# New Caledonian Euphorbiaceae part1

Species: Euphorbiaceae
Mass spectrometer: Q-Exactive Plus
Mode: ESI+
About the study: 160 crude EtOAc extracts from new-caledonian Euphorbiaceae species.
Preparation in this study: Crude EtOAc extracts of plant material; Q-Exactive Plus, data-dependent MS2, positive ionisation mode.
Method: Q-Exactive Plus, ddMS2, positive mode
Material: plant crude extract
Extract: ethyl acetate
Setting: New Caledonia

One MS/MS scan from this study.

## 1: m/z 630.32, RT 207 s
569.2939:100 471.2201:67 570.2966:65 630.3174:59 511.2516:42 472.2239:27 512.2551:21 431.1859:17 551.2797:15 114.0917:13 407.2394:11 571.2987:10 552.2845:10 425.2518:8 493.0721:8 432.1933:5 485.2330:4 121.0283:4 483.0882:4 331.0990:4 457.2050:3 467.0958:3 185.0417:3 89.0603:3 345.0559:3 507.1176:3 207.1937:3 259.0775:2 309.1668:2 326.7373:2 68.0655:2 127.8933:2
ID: Best ion formula, uncertain: C29H50NaO13+. The selected precursor is its M+1 isotope peak. Confidence 0.63.
